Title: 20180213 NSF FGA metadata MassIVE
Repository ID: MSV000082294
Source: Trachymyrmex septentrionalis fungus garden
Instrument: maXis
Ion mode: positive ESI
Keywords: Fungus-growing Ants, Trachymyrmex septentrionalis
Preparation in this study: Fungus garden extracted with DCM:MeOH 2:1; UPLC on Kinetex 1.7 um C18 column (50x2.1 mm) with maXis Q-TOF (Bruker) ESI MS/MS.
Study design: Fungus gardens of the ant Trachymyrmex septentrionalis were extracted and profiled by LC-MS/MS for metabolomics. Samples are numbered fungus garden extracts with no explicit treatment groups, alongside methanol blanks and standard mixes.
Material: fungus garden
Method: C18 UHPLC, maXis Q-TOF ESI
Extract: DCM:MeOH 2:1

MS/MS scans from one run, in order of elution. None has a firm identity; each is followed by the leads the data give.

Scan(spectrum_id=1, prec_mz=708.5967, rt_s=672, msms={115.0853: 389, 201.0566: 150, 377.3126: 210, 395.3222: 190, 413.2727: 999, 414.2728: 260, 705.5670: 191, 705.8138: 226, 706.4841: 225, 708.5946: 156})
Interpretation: Fragments with one fitting formula: 115.0853 C5H11N2O+. No formula scored well. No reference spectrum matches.

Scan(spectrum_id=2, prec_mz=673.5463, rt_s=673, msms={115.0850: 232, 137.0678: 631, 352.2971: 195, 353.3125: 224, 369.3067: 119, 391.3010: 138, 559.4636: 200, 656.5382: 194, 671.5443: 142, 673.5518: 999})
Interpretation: Fragments with one fitting formula: 115.0850 C5H11N2O+. No formula scored well. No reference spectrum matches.

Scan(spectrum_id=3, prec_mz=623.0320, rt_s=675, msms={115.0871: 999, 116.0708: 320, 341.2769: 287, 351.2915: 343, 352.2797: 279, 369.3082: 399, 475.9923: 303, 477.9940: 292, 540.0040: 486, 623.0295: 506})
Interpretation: Fragments with one fitting formula: 116.0708 C5H10NO2+, 115.0871 C5H11N2O+. No formula scored well. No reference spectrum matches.

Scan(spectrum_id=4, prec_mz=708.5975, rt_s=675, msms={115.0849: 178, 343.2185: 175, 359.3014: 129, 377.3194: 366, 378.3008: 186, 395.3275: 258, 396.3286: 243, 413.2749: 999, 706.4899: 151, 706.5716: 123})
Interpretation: No formula scored well. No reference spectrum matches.

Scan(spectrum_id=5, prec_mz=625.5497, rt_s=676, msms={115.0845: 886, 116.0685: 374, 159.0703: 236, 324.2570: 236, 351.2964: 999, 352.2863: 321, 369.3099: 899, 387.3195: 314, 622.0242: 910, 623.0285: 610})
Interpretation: Composition C37H73N2O5+; not identified further.

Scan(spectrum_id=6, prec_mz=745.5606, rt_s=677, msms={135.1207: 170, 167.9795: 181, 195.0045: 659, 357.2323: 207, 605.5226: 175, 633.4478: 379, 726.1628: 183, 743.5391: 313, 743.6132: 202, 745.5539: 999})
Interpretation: No formula scored well. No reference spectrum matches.

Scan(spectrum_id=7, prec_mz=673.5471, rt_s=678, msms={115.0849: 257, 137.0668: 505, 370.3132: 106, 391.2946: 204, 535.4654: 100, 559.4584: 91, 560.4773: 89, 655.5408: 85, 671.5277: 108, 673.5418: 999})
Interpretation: Likely formula C39H74N2O5 ([M+Na]+, ion C39H74N2NaO5+). Likely class: Carboxylic acids and derivatives. This ion alone may not settle the call. Estimated probability 0.82.
Assigned peaks: 655.5408 = C39H72N2NaO4+ (loss of H2O) | 673.5418 = precursor

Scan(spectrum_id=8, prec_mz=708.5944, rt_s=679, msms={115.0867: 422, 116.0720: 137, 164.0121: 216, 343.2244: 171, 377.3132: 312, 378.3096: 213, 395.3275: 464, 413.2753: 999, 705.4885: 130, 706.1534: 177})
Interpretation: Fragments with one fitting formula: 115.0867 C5H11N2O+. No formula scored well. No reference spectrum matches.

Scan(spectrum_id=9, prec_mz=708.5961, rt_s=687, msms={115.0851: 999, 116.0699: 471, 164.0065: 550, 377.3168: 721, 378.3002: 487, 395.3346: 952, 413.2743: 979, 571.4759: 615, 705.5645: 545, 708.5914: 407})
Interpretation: Fragments with one fitting formula: 116.0699 C5H10NO2+, 115.0851 C5H11N2O+. No formula scored well. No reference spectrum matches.

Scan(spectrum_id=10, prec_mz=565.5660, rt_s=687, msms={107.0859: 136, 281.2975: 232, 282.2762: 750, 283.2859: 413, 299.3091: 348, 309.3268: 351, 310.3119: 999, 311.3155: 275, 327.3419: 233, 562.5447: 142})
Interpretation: Likely formula C36H72N2O2 ([M+H]+, ion C36H73N2O2+). Estimated probability 0.75.
Assigned peaks: 107.0859 = C8H11+ | 282.2762 = C18H36NO+ | 309.3268 = C20H41N2+ | 310.3119 = C20H40NO+
Ranked candidates for C36H72N2O2 [M+H]+: N-[2-(hexadecanoylamino)ethyl]octadecanamide, CCCCCCCCCCCCCCCCCC(=O)NCCNC(=O)CCCCCCCCCCCCCCC: 0.29 | N-[4-(hexadecanoylamino)butyl]hexadecanamide, CCCCCCCCCCCCCCCC(=O)NCCCCNC(=O)CCCCCCCCCCCCCCC: 0.12 | not listed: 0.59

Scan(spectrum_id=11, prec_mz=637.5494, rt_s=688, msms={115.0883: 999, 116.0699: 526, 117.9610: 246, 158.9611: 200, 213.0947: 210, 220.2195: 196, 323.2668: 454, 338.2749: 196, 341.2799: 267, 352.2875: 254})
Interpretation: Best ion formula, uncertain: C38H73N2O5+.

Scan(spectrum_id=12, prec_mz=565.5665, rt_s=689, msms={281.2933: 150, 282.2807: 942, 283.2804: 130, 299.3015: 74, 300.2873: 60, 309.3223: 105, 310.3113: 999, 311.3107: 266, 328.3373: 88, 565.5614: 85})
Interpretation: Tentatively N-[2-(hexadecanoylamino)ethyl]octadecanamide, CCCCCCCCCCCCCCCCCC(=O)NCCNC(=O)CCCCCCCCCCCCCCC or a related isomer (C36H72N2O2, [M+H]+). A better scan would help confirm this. Estimated probability 0.60.
Assigned peaks: 281.2933 = C18H37N2+ | 282.2807 = C18H36NO+ | 300.2873 = C18H38NO2+ | 310.3113 = C20H40NO+ | 565.5614 = precursor
Ranked candidates for C36H72N2O2 [M+H]+: N-[2-(hexadecanoylamino)ethyl]octadecanamide, CCCCCCCCCCCCCCCCCC(=O)NCCNC(=O)CCCCCCCCCCCCCCC: 0.60 | not listed: 0.40

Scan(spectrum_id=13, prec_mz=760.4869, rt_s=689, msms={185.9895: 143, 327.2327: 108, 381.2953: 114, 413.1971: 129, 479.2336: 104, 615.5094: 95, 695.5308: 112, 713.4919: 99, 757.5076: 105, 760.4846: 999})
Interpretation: Best ion formula, uncertain: C41H72NNaO8P+. The call may need more than this one scan.

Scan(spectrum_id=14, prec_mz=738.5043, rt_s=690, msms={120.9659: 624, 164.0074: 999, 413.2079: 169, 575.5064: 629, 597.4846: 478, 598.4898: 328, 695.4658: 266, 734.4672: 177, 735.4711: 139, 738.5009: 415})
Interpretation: Likely formula C39H74NO8P ([M+Na]+, ion C39H74NNaO8P+). Likely class: Glycerophospholipids. Estimated probability 0.90.
Assigned peaks: 164.0074 = C2H8NNaO4P+ | 575.5064 = C37H67O4+ (loss of C2H7NNaO4P) | 695.4658 = C37H69NaO8P+ (loss of C2H5N) | 738.5009 = precursor

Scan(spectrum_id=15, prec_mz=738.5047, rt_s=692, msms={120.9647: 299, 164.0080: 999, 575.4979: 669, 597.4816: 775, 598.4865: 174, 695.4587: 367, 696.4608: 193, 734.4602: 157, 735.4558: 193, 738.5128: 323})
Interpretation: Likely formula C39H74NO8P ([M+Na]+, ion C39H74NNaO8P+). Likely class: Glycerophospholipids. Estimated probability 0.90.
Assigned peaks: 164.0080 = C2H8NNaO4P+ | 597.4816 = C37H66NaO4+ (loss of C2H8NO4P) | 695.4587 = C37H69NaO8P+ (loss of C2H5N) | 696.4608 = C36H68NNaO8P+ (loss of C3H6)

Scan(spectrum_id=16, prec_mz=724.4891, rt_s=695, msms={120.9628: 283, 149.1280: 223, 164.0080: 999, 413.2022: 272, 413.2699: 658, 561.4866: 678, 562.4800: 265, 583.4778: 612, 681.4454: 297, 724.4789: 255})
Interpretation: Best ion formula, uncertain: C38H72NNaO8P+.
Assigned peaks: 164.0080 = C2H8NNaO4P+ | 583.4778 = C33H69NaO4P+ (loss of C5H3NO4) | 681.4454 = C36H67NaO8P+ (loss of C2H5N)

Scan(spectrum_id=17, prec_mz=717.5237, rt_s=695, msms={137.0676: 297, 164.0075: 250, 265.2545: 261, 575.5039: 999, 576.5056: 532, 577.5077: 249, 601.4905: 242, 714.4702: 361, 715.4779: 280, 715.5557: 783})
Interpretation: Neutral losses: C2H8NO4P to 576.5056. No formula scored well. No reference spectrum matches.

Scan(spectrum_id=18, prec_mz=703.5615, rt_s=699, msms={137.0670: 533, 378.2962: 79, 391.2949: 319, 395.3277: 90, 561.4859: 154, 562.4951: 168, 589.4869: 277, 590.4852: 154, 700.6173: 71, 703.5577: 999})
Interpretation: Best ion formula, uncertain: C40H76N2NaO6+. This ion alone may not settle the call. Estimated probability 0.66.
Assigned peaks: 137.0670 = C5H10N2NaO+ | 589.4869 = C34H66N2NaO4+ (loss of C6H10O2) | 703.5577 = precursor

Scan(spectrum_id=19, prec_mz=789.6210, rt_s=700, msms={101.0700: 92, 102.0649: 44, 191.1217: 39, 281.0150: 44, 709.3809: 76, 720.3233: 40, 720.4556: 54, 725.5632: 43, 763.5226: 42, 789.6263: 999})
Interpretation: Fragments with one fitting formula: 102.0649 C3H8N3O+, 101.0700 C4H9N2O+. No formula scored well. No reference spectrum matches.

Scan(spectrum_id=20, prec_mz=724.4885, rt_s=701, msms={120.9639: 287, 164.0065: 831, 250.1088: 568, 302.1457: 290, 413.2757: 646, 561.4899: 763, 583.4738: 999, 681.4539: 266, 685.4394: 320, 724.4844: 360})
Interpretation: Best ion formula, uncertain: C38H72NNaO8P+.
Assigned peaks: 561.4899 = C36H65O4+ (loss of C2H7NNaO4P) | 724.4844 = precursor

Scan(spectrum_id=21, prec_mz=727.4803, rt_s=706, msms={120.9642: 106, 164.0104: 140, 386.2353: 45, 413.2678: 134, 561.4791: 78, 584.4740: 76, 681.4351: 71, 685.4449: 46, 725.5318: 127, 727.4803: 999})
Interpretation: Neutral losses: C2H6O to 681.4351. No formula scored well. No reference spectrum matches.

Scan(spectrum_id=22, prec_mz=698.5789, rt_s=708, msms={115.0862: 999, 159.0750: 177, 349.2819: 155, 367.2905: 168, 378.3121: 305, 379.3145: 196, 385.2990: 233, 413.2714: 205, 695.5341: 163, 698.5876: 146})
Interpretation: Fragments with one fitting formula: 115.0862 C5H11N2O+. No formula scored well. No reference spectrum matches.

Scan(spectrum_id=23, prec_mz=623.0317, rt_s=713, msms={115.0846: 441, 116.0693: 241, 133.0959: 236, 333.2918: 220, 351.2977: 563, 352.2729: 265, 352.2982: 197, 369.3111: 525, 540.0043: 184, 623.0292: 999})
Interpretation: Fragments with one fitting formula: 133.0959 C5H13N2O2+, 116.0693 C5H10NO2+. No formula scored well. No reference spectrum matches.

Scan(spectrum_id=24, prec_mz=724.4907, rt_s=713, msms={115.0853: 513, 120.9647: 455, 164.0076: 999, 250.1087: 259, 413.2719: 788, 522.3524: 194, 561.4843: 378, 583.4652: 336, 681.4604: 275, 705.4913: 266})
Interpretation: Best ion formula, uncertain: C38H72NNaO8P+.
Assigned peaks: 164.0076 = C2H8NNaO4P+ | 583.4652 = C36H64NaO4+ (loss of C2H8NO4P)

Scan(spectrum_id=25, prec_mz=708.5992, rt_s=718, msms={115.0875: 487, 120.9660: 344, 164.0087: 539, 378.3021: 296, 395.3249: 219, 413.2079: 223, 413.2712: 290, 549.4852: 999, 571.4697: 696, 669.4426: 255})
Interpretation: Fragments with one fitting formula: 115.0875 C5H11N2O+. No formula scored well. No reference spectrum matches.

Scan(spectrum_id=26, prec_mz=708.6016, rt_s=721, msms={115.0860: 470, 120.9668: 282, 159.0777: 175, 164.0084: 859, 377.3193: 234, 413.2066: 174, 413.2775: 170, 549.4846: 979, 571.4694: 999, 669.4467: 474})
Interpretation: Fragments with one fitting formula: 115.0860 C5H11N2O+. No formula scored well. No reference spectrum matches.

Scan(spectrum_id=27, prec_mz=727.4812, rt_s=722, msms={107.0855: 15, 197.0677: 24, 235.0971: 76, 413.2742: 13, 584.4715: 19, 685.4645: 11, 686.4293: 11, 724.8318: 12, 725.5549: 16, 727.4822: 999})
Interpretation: Fragments with one fitting formula: 107.0855 C8H11+. No formula scored well. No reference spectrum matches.

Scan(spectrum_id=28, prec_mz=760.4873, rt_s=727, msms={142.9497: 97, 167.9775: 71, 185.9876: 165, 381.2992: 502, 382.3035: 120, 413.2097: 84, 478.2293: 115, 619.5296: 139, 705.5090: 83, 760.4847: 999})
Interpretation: No formula scored well. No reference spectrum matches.

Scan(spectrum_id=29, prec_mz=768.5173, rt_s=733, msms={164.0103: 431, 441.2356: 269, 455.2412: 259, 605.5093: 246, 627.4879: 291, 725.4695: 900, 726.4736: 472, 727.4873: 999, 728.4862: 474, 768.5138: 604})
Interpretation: Neutral losses: C3H6 to 726.4736. No formula scored well. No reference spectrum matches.

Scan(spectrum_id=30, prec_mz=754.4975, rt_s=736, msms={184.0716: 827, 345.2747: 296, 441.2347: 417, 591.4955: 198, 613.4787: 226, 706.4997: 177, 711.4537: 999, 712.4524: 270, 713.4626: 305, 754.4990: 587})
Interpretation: Best ion formula, uncertain: C39H74NNaO9P+. This ion alone may not settle the call. Estimated probability 0.76.
Assigned peaks: 345.2747 = C21H38NaO2+ | 613.4787 = C37H66NaO5+ (loss of C2H8NO4P) | 711.4537 = C37H69NaO9P+ (loss of C2H5N) | 712.4524 = C36H68NNaO9P+ (loss of C3H6) | 754.4990 = precursor

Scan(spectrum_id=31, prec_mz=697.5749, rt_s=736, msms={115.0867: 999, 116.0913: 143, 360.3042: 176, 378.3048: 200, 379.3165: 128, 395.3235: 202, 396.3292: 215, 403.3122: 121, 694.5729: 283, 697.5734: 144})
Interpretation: Fragments with one fitting formula: 115.0867 C5H11N2O+. No formula scored well. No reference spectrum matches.

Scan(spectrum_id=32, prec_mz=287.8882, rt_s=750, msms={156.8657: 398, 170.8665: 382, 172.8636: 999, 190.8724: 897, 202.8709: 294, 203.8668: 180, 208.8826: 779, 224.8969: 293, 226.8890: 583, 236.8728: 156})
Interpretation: Reads as inorganic or metal-containing ion. A better scan would help confirm this. Estimated probability 0.78.

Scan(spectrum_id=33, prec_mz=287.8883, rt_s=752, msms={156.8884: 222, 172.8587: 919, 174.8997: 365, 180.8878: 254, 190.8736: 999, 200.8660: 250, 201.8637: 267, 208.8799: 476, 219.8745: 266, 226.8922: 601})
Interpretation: Reads as inorganic or metal-containing ion. A better scan would help confirm this. Estimated probability 0.78.

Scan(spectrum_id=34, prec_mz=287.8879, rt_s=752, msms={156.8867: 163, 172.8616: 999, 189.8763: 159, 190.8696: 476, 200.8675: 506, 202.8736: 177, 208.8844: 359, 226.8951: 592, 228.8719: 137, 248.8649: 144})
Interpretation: Reads as inorganic or metal-containing ion. A better scan would help confirm this. Estimated probability 0.78.

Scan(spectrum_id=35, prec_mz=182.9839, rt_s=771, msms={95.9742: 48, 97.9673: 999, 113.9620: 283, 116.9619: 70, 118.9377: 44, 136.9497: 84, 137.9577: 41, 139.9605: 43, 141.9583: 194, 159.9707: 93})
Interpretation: Reads as inorganic or metal-containing ion. Estimated probability 0.80.

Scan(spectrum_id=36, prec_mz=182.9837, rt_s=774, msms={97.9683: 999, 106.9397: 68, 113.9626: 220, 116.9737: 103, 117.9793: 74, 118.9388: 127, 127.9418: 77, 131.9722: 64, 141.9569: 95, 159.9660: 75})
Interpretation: Reads as inorganic or metal-containing ion. Estimated probability 0.80.
